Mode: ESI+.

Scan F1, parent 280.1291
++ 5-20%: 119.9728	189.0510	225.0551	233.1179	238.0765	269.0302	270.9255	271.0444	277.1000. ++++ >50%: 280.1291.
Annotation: Best ion formula, uncertain: C16H19NNaO2+. This ion alone may not settle the call. RT 378 s.

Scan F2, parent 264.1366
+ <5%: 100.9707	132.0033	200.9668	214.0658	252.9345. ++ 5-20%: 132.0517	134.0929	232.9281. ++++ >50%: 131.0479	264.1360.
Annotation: Candidate ion formulas, none certain: C10H22N3O3S+, score 0.10; C18H18NO+, score 0.08. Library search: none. RT 376 s.

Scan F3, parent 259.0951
+ <5%: 161.0625	172.0752	189.0521 [C11H9O3+]	217.0444	241.0838 [C15H13O3+]. ++ 5-20%: 205.0490 [C11H9O4+]	227.0688 [C14H11O3+]	229.0484 [C13H9O4+]	244.0709 [C14H12O4+•]. ++++ >50%: 259.0946 [C15H15O4+ precursor].
Annotation: Likely formula C15H14O4 ([M+H]+, ion C15H15O4+). (p = 0.86). RT 380 s.
Chance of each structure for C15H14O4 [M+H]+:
- 0.24 Xanthoxyletin, COc1c2c(cc3oc(=O)ccc13)OC(C)(C)C=C2
- 0.07 5-Methoxyseselin, COc1cc2c(c3oc(=O)ccc13)C=CC(C)(C)O2
- 0.69 other

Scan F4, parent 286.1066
+ <5%: 228.0595	241.0713 [C14H11NO3+•]	242.0818	243.0847	256.0575 [C14H10NO4+]	272.0845	273.0728. ++ 5-20%: 270.0753 [C15H12NO4+]	271.0803 [C15H13NO4+•]. ++++ >50%: 286.1064 [C16H16NO4+ precursor].
Annotation: Likely formula C16H15NO4 ([M+H]+, ion C16H16NO4+). A better scan would help confirm this. (p = 0.76). RT 376 s.
Chance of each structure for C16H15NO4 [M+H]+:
- 0.08 1,2-dimethoxy-4,7-dimethylphenoxazin-3-one, COc1c2nc3ccc(C)cc3oc-2c(C)c(=O)c1OC
- 0.04 1,2-dimethoxy-4,8-dimethylphenoxazin-3-one, COc1c2nc3cc(C)ccc3oc-2c(C)c(=O)c1OC
- 0.03 7,8-dimethoxy-1,2-dimethylchromeno[3,4-c]pyridin-5-one, COc1ccc2c(oc(=O)c3cnc(C)c(C)c32)c1OC
- 0.85 other

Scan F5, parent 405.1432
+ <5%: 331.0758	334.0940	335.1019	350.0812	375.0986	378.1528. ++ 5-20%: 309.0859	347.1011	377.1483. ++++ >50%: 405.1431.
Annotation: Precursor loses CO to 377.1483. Candidate ion formulas, none certain: C23H21N2O5+, score 0.15. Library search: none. RT 382 s.

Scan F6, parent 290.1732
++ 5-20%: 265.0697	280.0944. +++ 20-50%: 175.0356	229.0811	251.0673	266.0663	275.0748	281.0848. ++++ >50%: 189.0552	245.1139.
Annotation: Best ion formula, uncertain: C17H24NO3+. Some main peaks are unassigned, so the spectrum may be mixed. RT 379 s.

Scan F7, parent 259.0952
+ <5%: 172.0750	217.0855 [C13H13O3+]. ++ 5-20%: 189.0539 [C11H9O3+]	202.0846	205.0488 [C11H9O4+]	217.0491 [C12H9O4+]	227.0695 [C14H11O3+]	229.0476 [C13H9O4+]	244.0707 [C14H12O4+•]. ++++ >50%: 259.0951 [C15H15O4+ precursor].
Annotation: Likely formula C15H14O4 ([M+H]+, ion C15H15O4+). (p = 0.74). RT 379 s.
Chance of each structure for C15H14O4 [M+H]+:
- 0.06 Xanthoxyletin, COc1c2c(cc3oc(=O)ccc13)OC(C)(C)C=C2
- 0.04 5-Methoxyseselin, COc1cc2c(c3oc(=O)ccc13)C=CC(C)(C)O2
- 0.90 other

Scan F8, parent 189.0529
+ <5%: 128.0631	174.0728	175.0604. +++ 20-50%: 131.0470 [C9H7O+]. ++++ >50%: 189.0543 [C11H9O3+ precursor].
Annotation: The ion is C11H9O3+. A better scan would help confirm this. (p = 0.97). RT 379 s.
Chance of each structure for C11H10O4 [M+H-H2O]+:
- 0.10 8-(hydroxymethyl)-7-methoxy-2H-chromen-2-one, COc1ccc2ccc(=O)oc2c1CO
- 0.90 other

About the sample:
Organism or sample type: Citrus sinensis
MS platform: maXis 4G
Preparation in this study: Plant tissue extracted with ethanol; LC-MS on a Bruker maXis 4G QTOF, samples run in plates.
Genotype: rootstock: Sour Orange
Hlb disease rating: 3
Strain: Parson Brown
Health: Sick
Material: Roots
Data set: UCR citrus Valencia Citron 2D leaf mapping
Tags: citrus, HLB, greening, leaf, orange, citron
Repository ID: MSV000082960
